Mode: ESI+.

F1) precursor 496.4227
57.070/29 [C4H9+];
71.086/31 [C5H11+];
85.101/24 [C6H13+];
87.044/4 [C4H7O2+];
89.060/100;
133.086/57;
177.112/17;
283.175/22 [C12H27O7+];
479.394/8 [C26H55O7+]
Result: Tentatively 3,6,9,12,15,18-Hexaoxadotriacontan-1-ol, CCCCCCCCCCCCCCOCCOCCOCCOCCOCCOCCO or a related isomer (C26H54O7, [M+NH4]+). Class: Organooxygen compounds. RT 295 s.
Possible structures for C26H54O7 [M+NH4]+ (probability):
3,6,9,12,15,18-Hexaoxadotriacontan-1-ol, CCCCCCCCCCCCCCOCCOCCOCCOCCOCCOCCO 0.58
none of these 0.42

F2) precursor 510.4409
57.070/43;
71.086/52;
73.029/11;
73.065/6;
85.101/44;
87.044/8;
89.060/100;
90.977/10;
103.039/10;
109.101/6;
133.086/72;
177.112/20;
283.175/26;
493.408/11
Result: Small ions: 109.101 C8H13+, 103.039 C4H7O3+, 89.060 C4H9O2+, 87.044 C4H7O2+, 85.101 C6H13+, 73.065 C4H9O+, 73.029 C3H5O2+, 71.086 C5H11+, 57.070 C4H9+. RT 295 s.

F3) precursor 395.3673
57.070/46 [C4H9+];
67.055/17 [C5H7+];
69.070/30 [C5H9+];
71.086/41 [C5H11+];
81.070/80 [C6H9+];
83.086/24 [C6H11+];
85.101/31 [C6H13+];
89.060/28;
95.086/41 [C7H11+];
97.101/23 [C7H13+];
105.070/28 [C8H9+];
107.086/22 [C8H11+];
109.101/30 [C8H13+];
111.117/16 [C8H15+];
131.086/19 [C10H11+];
133.101/60 [C10H13+];
145.101/72 [C11H13+];
147.117/44 [C11H15+];
159.117/72 [C12H15+];
161.133/16 [C12H17+];
173.133/22 [C13H17+];
395.368/100 [C29H47+ precursor]
Result: Likely formula C29H50O2 ([M+H-2H2O]+, ion C29H47+). Class: Steroids and steroid derivatives. RT 295 s.

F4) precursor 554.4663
57.070/34 [C4H9+];
71.086/38 [C5H11+];
73.029/21 [C3H5O2+];
85.101/35 [C6H13+];
87.044/10 [C4H7O2+];
89.060/100;
117.091/8 [C6H13O2+];
133.086/72;
177.112/21;
327.202/17 [C14H31O8+];
537.435/8 [C29H61O8+]
Result: Likely formula C29H60O8 ([M+NH4]+, ion C29H64NO8+). RT 296 s.
Possible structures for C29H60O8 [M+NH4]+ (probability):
CCCCCCCCCCCCCCCOCCOCCOCCOCCOCCOCCOCCO 0.30
none of these 0.70

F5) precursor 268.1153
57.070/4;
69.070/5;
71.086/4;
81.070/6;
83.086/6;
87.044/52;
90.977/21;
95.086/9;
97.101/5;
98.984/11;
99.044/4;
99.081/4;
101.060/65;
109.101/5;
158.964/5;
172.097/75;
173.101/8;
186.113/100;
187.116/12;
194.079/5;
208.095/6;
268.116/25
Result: Small ions: 101.060 C5H9O2+, 95.086 C7H11+, 87.044 C4H7O2+, 83.086 C6H11+, 81.070 C6H9+, 69.070 C5H9+. RT 296 s.

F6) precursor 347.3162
57.070/59 [C4H9+];
71.086/56 [C5H11+];
85.101/33 [C6H13+];
87.044/26 [C4H7O2+];
89.060/100;
90.976/13;
107.070/5 [C4H11O3+];
131.070/17 [C6H11O3+];
133.086/15;
151.097/39 [C6H15O4+]
Result: Tentatively 2-[2-(2-tetradecoxyethoxy)ethoxy]ethanol, CCCCCCCCCCCCCCOCCOCCOCCO or a related isomer (C20H42O4, [M+H]+). Class: Organooxygen compounds. RT 297 s.
Possible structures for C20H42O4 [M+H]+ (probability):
2-[2-(2-tetradecoxyethoxy)ethoxy]ethanol, CCCCCCCCCCCCCCOCCOCCOCCO 0.70
none of these 0.30

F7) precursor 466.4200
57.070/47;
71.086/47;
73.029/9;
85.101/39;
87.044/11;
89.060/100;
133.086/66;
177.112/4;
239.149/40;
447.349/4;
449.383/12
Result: Small ions: 133.086 C6H13O3+, 89.060 C4H9O2+, 87.044 C4H7O2+, 85.101 C6H13+, 73.029 C3H5O2+, 71.086 C5H11+, 57.070 C4H9+. RT 297 s.

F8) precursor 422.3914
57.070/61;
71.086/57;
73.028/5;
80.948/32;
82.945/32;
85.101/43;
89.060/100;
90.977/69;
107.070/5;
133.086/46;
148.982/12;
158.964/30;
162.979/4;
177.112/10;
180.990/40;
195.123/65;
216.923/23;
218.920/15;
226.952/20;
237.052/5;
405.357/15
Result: Small ions: 89.060 C4H9O2+, 85.101 C6H13+, 71.086 C5H11+, 57.070 C4H9+. RT 297 s.

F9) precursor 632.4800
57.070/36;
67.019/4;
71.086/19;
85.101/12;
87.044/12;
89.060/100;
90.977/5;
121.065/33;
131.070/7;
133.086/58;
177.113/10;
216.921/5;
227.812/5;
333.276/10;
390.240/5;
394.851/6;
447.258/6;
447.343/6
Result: Small ions: 133.086 C6H13O3+, 89.060 C4H9O2+, 87.044 C4H7O2+, 85.101 C6H13+, 71.086 C5H11+, 57.070 C4H9+. RT 298 s.

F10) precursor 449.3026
57.070/14 [C4H9+];
71.022/3;
71.086/18 [C5H11+];
75.037/3;
81.070/4 [C6H9+];
85.101/8 [C6H13+];
87.044/14 [C4H7O2+];
89.060/36;
90.977/26;
95.085/3 [C7H11+];
101.059/3 [C5H9O2+];
107.967/12;
133.086/17;
158.963/12;
177.112/5;
265.724/3;
408.423/3;
449.303/100 [C28H42NaO3+ precursor]
Result: Likely formula C28H42O3 ([M+Na]+, ion C28H42NaO3+). This scan alone may not settle the call. RT 298 s.

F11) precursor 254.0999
87.044/63 [C4H7O2+];
101.060/7 [C5H9O2+];
172.097/100 [C8H14NO3+];
173.101/10;
186.113/8 [C9H16NO3+];
194.079/6 [C8H13NNaO3+];
254.100/12 [C10H17NNaO5+ precursor]
Result: Tentatively 2-[acetyl(2-acetyloxyethyl)amino]ethyl acetate, CC(=O)OCCN(CCOC(C)=O)C(C)=O (C10H17NO5, [M+Na]+). Class: Carboxylic acids and derivatives. RT 299 s.
Possible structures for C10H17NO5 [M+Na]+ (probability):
2-[acetyl(2-acetyloxyethyl)amino]ethyl acetate, CC(=O)OCCN(CCOC(C)=O)C(C)=O 0.65
none of these 0.35

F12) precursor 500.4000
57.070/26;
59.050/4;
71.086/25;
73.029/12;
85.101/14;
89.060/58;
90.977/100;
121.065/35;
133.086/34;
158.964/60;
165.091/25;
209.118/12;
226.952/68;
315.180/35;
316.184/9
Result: Small ions: 133.086 C6H13O3+, 121.065 C8H9O+, 89.060 C4H9O2+, 85.101 C6H13+, 73.029 C3H5O2+, 71.086 C5H11+, 57.070 C4H9+. RT 299 s.

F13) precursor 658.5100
57.070/38 [C4H9+];
59.050/6 [C3H7O+];
62.904/4;
71.086/35 [C5H11+];
73.065/7 [C4H9O+];
85.101/16 [C6H13+];
87.044/25 [C4H7O2+];
89.060/100 [C4H9O2+];
90.063/6;
90.977/4;
117.091/9 [C6H13O2+];
133.086/47 [C6H13O3+];
177.112/7 [C8H17O4+];
517.922/5;
551.697/5
Result: Tentatively C13-Alcohol-10-ethoxylate, CCCCCCCCCCCCCOCCOCCOCCOCCOCCOCCOCCOCCOCCOCCO or a related isomer (C33H68O11, [M+NH4]+). Class: Organooxygen compounds. RT 300 s.
Possible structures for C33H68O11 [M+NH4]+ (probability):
C13-Alcohol-10-ethoxylate, CCCCCCCCCCCCCOCCOCCOCCOCCOCCOCCOCCOCCOCCOCCO 0.38
CC(C)CCCCCCCCCCOCCOCCOCCOCCOCCOCCOCCOCCOCCOCCO 0.04
none of these 0.58

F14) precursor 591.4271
57.055/4;
59.050/32 [C3H7O+];
61.916/4;
71.086/9 [C5H11+];
73.029/4 [C3H5O2+];
81.070/8 [C6H9+];
89.060/22;
93.070/5 [C7H9+];
133.086/22;
411.362/100 [C29H47O+];
412.366/36;
591.433/8
Result: Likely formula C35H58O7 ([M+H]+, ion C35H59O7+). Class: Steroids and steroid derivatives. RT 300 s.
Possible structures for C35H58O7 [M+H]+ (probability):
CCC(CCC(C)C1CCC2C3C(=O)C=C4CC(OC5OC(CO)C(O)C(O)C5O)CCC4(C)C3CCC12C)C(C)C 0.49
none of these 0.51

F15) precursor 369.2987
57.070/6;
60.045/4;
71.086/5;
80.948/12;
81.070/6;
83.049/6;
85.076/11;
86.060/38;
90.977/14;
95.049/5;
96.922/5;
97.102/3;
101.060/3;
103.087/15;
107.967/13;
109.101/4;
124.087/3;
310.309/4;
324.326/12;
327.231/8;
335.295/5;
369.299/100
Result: Ion formula probably C22H41O4+. This scan alone may not settle the call. RT 301 s.

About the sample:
Organism: Homo sapiens
MS platform: Q Exactive
Study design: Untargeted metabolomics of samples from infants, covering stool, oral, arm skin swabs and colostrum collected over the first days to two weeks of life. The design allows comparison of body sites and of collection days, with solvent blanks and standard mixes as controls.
Sample: time: day 1; extract: ethanol-water (9:1); material: oral cavity swab; method: C18 reverse phase, positive ESI, Q Exactive
